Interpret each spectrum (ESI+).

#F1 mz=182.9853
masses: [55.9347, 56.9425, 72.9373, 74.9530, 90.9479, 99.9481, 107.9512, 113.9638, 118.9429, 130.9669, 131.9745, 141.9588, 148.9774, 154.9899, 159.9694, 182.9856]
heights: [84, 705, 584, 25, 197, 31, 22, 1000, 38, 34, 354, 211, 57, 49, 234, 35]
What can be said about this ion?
Likely inorganic or metal-containing ion. Retention 282 s. Energy setting: 57.

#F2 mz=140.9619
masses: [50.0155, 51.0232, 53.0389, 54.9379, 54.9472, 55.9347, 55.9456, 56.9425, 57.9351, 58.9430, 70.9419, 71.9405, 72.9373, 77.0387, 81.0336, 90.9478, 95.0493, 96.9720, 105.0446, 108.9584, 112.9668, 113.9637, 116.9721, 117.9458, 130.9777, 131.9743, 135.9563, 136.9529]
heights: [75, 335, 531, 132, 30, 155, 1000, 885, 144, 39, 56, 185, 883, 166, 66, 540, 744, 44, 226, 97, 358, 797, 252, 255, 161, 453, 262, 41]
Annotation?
Likely inorganic or metal-containing ion. The spectrum may be mixed. Retention 278 s. Energy setting: 57.

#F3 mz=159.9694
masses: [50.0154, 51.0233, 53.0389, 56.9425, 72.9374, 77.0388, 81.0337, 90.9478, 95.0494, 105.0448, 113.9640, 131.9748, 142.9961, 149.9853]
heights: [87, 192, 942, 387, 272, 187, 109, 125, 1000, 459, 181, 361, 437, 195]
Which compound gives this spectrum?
Mass differences fit CO to 131.9748, CH2O2 to 113.9640. Retention 280 s. Energy setting: 57.

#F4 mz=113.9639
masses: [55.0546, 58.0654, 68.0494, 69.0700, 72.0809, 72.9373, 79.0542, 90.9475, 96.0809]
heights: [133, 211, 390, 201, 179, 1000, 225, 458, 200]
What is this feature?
Reads as iron adduct ion (FeC2H4NO+). Retention 281 s. Energy setting: 57.

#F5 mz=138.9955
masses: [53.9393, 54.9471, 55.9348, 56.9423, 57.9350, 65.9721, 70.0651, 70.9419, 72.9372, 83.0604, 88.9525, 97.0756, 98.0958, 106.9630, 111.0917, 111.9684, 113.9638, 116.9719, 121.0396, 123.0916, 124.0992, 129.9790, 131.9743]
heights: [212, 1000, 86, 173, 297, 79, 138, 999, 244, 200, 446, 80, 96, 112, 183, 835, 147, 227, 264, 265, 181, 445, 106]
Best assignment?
Likely inorganic or metal-containing ion. Retention 281 s. Energy setting: 57.

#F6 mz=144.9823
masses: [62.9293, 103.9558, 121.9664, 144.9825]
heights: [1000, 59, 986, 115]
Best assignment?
Likely inorganic or metal-containing ion. Retention 279 s. Energy setting: 57.

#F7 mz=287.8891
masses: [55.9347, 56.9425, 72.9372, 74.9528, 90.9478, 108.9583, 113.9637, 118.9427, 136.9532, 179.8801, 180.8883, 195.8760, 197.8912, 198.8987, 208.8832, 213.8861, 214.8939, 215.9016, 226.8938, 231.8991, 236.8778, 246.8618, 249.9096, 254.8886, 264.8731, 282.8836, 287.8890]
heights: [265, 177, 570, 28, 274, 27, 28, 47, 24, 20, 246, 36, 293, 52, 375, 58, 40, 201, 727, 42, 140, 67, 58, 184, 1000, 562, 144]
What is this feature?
Likely inorganic or metal-containing ion. Retention 281 s. Energy setting: 57.

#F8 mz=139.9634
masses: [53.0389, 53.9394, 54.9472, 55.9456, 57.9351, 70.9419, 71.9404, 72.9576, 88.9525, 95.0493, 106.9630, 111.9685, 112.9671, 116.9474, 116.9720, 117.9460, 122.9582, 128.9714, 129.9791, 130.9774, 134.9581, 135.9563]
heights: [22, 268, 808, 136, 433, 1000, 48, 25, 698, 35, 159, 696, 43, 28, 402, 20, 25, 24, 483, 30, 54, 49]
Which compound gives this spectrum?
Likely inorganic or metal-containing ion. Retention 282 s. Energy setting: 57.

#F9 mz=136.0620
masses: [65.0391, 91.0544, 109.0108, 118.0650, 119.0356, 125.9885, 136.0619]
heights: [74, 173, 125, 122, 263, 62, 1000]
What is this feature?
The ion is C5H6N5+. Retention 280 s. Energy setting: 57.

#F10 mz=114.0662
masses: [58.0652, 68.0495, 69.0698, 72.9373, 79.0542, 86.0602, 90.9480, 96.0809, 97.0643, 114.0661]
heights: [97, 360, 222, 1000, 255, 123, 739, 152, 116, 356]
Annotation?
Best ion formula, uncertain: C4H8N3O+. The spectrum may be mixed. Retention 281 s. Energy setting: 57.

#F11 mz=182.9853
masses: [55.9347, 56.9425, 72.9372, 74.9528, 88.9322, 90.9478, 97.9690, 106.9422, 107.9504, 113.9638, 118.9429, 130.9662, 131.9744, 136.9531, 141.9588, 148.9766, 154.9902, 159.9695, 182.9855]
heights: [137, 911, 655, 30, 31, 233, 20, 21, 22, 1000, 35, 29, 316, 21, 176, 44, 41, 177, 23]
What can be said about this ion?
Likely inorganic or metal-containing ion. Retention 278 s. Energy setting: 57.

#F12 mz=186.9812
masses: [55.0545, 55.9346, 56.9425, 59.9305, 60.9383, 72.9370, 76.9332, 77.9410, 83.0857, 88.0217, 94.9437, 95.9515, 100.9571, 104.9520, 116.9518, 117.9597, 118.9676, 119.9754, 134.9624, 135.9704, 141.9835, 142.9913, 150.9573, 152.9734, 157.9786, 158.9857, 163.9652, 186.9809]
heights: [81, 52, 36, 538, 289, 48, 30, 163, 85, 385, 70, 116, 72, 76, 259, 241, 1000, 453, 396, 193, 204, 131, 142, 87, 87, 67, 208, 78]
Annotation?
Likely inorganic or metal-containing ion. Retention 280 s. Energy setting: 57.

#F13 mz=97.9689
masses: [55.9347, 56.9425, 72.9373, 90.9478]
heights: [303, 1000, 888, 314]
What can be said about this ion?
Likely inorganic or metal-containing ion. Retention 279 s. Energy setting: 57.

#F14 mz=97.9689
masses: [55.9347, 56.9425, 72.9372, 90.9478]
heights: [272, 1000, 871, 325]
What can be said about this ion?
Likely inorganic or metal-containing ion. Retention 284 s. Energy setting: 57.

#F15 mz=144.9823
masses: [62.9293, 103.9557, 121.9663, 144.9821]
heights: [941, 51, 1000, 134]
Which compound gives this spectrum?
Likely inorganic or metal-containing ion. Retention 283 s. Energy setting: 57.

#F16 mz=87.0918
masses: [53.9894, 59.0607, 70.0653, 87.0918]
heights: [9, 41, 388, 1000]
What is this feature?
C4H11N2+; most likely C4H10N2 as [M+H]+. No structure assigned. Retention 278 s. Energy setting: 57.
Peaks: 87.0918 precursor; 70.0653 C4H8N+ (loss of NH3); 59.0607 C2H7N2+ (loss of C2H4)

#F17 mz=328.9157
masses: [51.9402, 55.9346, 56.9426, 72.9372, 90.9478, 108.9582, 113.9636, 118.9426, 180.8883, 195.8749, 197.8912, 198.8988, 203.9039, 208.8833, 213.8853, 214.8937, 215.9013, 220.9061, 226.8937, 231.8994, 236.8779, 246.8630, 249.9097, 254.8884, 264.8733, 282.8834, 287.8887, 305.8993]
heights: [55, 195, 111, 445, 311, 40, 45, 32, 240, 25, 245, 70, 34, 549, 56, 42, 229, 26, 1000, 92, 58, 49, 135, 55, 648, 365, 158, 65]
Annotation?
Likely inorganic or metal-containing ion. Retention 282 s. Energy setting: 57.

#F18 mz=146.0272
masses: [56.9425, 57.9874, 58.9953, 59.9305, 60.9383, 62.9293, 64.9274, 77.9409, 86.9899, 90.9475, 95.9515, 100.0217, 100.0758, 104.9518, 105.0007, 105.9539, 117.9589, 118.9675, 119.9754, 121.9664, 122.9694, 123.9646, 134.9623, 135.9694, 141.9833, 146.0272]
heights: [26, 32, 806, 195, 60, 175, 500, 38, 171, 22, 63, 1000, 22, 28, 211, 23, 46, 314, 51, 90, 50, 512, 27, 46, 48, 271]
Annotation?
C5H8NO2S+; most likely C5H7NO2S as [M+H]+. No structure assigned. This scan alone may not settle the call. Retention 281 s. Energy setting: 57.
Peaks: 146.0272 precursor; 105.0007 C3H5O2S+ (loss of C2H3N); 100.0217 C4H6NS+ (loss of CH2O2); 86.9899 C3H3OS+ (loss of C2H5NO); 58.9953 C2H3S+ (loss of C3H5NO2)
Structure candidates for C5H7NO2S [M+H]+, most likely first: 2-methyl-4,5-dihydro-1,3-thiazole-4-carboxylic acid, CC1=NC(C(=O)O)CS1: 0.30; 5-methyl-2H-1,3-thiazole-5-carboxylic acid, CC1(C(=O)O)C=NCS1: 0.05; 2-methyl-5H-1,3-thiazole-2-carboxylic acid, CC1(C(=O)O)N=CCS1: 0.03; not listed: 0.62

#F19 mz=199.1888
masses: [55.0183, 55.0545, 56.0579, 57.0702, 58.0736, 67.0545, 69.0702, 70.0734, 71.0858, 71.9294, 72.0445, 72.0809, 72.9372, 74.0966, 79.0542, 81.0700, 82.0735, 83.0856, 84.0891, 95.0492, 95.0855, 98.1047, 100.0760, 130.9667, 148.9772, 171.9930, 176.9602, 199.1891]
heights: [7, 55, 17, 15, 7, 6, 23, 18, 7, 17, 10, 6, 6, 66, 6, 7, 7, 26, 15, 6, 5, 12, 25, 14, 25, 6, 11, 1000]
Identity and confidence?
Small ions: 74.0966 C4H12N+. Retention 283 s. Energy setting: 57.

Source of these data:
Species named by the depositors: Eggerthella lenta
Acquired on: Thermo Q Exactive HF hybrid Orbitrap
Run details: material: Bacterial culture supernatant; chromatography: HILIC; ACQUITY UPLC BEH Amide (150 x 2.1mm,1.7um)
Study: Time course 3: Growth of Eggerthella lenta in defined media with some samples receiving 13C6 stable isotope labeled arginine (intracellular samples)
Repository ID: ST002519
